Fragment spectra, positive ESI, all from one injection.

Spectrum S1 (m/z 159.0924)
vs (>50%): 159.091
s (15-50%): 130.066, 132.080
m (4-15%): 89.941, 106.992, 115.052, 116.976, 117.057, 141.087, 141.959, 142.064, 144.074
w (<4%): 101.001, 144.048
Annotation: Ion formula probably C10H11N2+. Eluted at 86 s.

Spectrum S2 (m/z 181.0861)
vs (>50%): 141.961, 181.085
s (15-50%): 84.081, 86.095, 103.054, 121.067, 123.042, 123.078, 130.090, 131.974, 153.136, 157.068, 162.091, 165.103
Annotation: Fragments with one fitting formula: 103.054 C8H7+. Formula: undetermined. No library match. Eluted at 87 s.

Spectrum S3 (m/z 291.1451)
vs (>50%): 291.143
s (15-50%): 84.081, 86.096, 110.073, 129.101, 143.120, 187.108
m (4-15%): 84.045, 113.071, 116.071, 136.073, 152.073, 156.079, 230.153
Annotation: Fragments with one fitting formula: 116.071 C5H10NO2+, 113.071 C5H9N2O+, 86.096 C5H12N+, 84.081 C5H10N+, 84.045 C4H6NO+. Often a marker: 86.096 (leucine or isoleucine immonium), 84.081 (lysine or pipecolate immonium), 84.045 (glutamate or glutamine fragment); isomers are possible. Formula: undetermined. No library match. Eluted at 87 s.

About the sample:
Source: Eggerthella lenta
Instrument: maXis
Preparation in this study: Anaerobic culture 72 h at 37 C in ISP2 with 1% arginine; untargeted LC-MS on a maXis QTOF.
This injection: setting: anaerobic, 37 C; strain: 16A; time: 72 h; method: maXis; medium: ISP2 with 1% arginine
Dataset: UCSF E lenta cultures of 30 isolates
Keywords: culture
